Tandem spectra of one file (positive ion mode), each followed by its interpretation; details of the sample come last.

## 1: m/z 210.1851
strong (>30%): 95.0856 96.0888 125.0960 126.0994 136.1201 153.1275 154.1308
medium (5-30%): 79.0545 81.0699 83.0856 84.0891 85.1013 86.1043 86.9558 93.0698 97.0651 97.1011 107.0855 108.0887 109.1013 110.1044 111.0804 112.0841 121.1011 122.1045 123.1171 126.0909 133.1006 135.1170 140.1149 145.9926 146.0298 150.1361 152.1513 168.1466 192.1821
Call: Small ions: 153.1275 C10H17O+, 135.1170 C10H15+, 125.0960 C8H13O+, 109.1013 C8H13+, 107.0855 C8H11+, 95.0856 C7H11+, 83.0856 C6H11+, 81.0699 C6H9+. Retention 565 s.

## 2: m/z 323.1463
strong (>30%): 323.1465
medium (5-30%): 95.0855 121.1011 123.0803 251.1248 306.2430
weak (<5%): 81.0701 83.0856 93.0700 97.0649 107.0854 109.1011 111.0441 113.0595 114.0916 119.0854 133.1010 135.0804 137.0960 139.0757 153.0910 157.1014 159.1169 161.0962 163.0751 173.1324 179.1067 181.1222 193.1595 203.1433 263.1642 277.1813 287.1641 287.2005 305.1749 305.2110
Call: Tentative composition C15H24NaO6+. (p = 0.81). Retention 565 s.

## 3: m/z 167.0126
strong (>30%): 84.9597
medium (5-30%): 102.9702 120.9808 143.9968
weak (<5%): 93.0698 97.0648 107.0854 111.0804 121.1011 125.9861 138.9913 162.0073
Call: Reads as inorganic or metal-containing ion. (p = 0.80). Retention 566 s.

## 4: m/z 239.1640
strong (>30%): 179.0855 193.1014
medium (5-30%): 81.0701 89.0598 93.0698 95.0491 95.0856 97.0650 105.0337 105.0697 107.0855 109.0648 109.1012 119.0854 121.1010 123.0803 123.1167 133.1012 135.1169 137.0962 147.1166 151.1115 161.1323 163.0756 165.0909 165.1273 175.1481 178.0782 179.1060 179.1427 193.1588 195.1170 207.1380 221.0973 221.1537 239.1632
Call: Neutral losses: H2O to 221.1537, CH4O to 207.1380, C2H4O2 to 179.1427. Composition C14H23O3+; not identified further. (p = 0.91). Retention 567 s.

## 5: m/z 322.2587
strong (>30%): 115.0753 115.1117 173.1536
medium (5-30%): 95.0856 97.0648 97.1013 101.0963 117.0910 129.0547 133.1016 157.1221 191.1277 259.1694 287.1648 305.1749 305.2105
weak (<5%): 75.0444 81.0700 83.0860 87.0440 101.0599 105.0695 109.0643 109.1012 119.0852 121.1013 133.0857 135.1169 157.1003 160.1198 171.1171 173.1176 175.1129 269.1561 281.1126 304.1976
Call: C16H36NO5+; most likely C16H32O5 as [M+NH4]+. No structure assigned. (p = 0.88). Retention 569 s.

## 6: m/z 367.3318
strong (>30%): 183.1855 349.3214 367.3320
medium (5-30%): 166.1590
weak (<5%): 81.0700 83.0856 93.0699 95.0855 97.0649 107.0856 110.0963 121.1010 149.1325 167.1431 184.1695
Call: Neutral losses: H2O to 349.3214. [M+H]+ of C22H42N2O2, probably 1,13-diazacyclotetracosane-2,14-dione, O=C1CCCCCCCCCCNC(=O)CCCCCCCCCCN1. Class: Lactams. (p = 0.77). Retention 572 s.
Ranked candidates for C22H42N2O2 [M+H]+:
  1,13-diazacyclotetracosane-2,14-dione, O=C1CCCCCCCCCCNC(=O)CCCCCCCCCCN1 (0.77)
  not listed (0.23)

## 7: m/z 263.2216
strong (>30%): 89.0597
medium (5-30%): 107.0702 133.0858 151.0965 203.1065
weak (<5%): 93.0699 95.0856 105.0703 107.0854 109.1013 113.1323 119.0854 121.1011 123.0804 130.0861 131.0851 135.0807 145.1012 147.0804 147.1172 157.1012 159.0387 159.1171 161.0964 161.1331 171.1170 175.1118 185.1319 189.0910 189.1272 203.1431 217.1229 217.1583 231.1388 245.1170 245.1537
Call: Tentatively 2-[2-(2-octoxyethoxy)ethoxy]ethanol, CCCCCCCCOCCOCCOCCO or a related isomer (C14H30O4, [M+H]+). Class: Organooxygen compounds. (p = 0.51). Retention 575 s.
Ranked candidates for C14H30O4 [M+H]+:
  2-[2-(2-octoxyethoxy)ethoxy]ethanol, CCCCCCCCOCCOCCOCCO (0.20)
  not listed (0.80)

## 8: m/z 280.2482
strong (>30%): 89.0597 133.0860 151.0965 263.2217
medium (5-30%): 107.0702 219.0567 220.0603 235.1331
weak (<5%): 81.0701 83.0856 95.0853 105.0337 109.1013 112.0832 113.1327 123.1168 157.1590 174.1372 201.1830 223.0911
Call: Neutral losses: NH3 to 263.2217. Tentatively 2-[2-(2-octoxyethoxy)ethoxy]ethanol, CCCCCCCCOCCOCCOCCO or a related isomer (C14H30O4, [M+NH4]+). Class: Organooxygen compounds. (p = 0.52). Retention 576 s.
Ranked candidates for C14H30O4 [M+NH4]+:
  2-[2-(2-octoxyethoxy)ethoxy]ethanol, CCCCCCCCOCCOCCOCCO (0.43)
  not listed (0.57)

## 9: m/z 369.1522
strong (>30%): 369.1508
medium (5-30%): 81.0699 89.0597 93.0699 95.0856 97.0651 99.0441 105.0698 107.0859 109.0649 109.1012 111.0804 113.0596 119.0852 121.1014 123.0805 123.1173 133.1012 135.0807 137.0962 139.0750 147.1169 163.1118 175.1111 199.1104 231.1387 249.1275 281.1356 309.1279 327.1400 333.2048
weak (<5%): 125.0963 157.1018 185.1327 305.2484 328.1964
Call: C16H26NaO8+; most likely C16H26O8 as [M+Na]+. No structure assigned. (p = 0.86). Retention 576 s.

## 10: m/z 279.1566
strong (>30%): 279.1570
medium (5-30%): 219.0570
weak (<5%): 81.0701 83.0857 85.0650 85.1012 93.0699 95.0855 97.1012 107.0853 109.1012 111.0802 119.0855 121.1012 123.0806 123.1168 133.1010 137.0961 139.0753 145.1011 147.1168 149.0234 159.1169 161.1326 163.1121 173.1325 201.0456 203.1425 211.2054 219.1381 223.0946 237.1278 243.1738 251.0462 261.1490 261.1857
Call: Tentative composition C14H24NaO4+. Retention 577 s.

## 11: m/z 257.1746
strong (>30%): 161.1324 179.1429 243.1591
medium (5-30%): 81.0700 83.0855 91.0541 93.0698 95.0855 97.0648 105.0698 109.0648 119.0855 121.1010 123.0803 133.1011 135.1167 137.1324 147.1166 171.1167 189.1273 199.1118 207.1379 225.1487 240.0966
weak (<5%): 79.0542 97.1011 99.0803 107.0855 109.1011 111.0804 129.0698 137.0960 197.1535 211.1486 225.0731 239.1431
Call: Tentatively the lipid FA 13:2;O2 methyl ester (C14H24O4, [M+H]+). (p = 0.56). Retention 578 s.

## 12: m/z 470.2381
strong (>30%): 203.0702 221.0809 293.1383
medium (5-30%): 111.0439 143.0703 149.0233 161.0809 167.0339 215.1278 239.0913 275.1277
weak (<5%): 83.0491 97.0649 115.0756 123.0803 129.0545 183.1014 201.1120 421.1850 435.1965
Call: Small ions: 161.0809 C7H13O4+, 143.0703 C7H11O3+, 111.0439 C6H7O2+. Candidate ion formulas, none certain: C23H36NO9+ (score 0.82, explains 97%). The first would be C23H32O9 as [M+NH4]+. Retention 579 s.

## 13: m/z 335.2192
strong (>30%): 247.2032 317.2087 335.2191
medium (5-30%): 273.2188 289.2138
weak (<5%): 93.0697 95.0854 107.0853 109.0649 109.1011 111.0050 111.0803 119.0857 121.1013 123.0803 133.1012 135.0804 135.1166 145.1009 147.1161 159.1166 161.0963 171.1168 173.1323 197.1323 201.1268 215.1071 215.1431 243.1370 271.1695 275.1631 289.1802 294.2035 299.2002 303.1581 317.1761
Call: Neutral losses: H2O to 317.2087, CH2O2 to 289.2138. C18H32NaO4+; most likely C18H32O4 as [M+Na]+. No structure assigned. (p = 0.78). Retention 581 s.

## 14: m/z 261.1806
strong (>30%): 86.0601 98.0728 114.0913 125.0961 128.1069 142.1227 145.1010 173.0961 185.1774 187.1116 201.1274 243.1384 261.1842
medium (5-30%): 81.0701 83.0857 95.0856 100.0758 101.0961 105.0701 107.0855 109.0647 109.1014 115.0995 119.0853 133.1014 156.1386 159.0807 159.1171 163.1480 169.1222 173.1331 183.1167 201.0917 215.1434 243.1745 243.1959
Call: Small ions: 142.1227 C8H16NO+, 128.1069 C7H14NO+, 125.0961 C8H13O+, 114.0913 C6H12NO+, 109.1014 C8H13+, 107.0855 C8H11+, 86.0601 C4H8NO+, 83.0857 C6H11+. Candidate ion formulas, none certain: C12H25N2O4+ (score 0.24, explains 68%). Retention 582 s.

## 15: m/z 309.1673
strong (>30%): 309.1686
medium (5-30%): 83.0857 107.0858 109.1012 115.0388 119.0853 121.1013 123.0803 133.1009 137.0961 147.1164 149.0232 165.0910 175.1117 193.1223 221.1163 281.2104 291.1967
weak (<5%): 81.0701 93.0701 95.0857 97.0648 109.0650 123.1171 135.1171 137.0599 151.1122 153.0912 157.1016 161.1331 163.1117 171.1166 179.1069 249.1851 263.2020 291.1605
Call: C15H26NaO5+; most likely C15H26O5 as [M+Na]+. No structure assigned. Another ion of the same compound would help confirm this. (p = 0.86). Retention 584 s.

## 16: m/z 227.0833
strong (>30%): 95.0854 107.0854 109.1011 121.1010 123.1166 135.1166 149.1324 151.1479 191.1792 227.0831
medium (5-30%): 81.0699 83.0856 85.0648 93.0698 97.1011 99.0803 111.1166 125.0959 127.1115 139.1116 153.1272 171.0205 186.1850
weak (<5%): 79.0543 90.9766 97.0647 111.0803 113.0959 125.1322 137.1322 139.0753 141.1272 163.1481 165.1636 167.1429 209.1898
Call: Neutral losses: C4H8 to 171.0205. Small ions: 135.1166 C10H15+, 123.1166 C9H15+, 121.1010 C9H13+, 109.1011 C8H13+, 107.0854 C8H11+, 95.0854 C7H11+, 83.0856 C6H11+, 81.0699 C6H9+. Retention 584 s.

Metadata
Source given for the study: environmental samples
Acquired on: Q Exactive
Sample: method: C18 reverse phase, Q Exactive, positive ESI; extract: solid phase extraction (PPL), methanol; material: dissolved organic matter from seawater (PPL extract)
Data set: Lab ETNP 2017 and 2018
